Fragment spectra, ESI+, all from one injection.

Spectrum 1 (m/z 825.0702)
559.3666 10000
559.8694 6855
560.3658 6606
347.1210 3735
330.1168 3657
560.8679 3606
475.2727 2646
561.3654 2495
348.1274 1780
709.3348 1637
Unknown. It comes off at 10.1 min.

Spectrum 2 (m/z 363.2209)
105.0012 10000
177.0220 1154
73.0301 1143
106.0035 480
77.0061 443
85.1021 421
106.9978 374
Ranked ion formulas (unconfirmed): C18H35O5S+, score 0.19. By mass alone: 73.0301 C3H5O2+. It comes off at 6.8 min.

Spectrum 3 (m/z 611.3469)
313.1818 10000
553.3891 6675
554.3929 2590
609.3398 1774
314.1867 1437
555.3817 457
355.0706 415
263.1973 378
Ion formula probably C34H50NaO8+. The selected precursor is its M+2 isotope peak. Confidence 0.62. It comes off at 10.1 min.

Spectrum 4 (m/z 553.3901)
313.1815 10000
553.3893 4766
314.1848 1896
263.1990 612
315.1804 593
Ion C30H58NaO5S+, likely [M+Na]+ of C30H58O5S; structure open. Confidence 0.71. It comes off at 10.1 min.
Possible structures for C30H58O5S [M+Na]+ (probability): Didodecyl 3,3'-sulphinylbispropionate, CCCCCCCCCCCCOC(=O)CC[S+]([O-])CCC(=O)OCCCCCCCCCCCC (37%); other (63%)

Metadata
Acquired on: maXis
Study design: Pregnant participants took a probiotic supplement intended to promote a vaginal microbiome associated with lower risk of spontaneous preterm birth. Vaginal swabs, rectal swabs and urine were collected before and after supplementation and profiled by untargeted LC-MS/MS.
This injection: run type: blank; method: C18 RP-UHPLC, positive, Bruker maXis Impact
Data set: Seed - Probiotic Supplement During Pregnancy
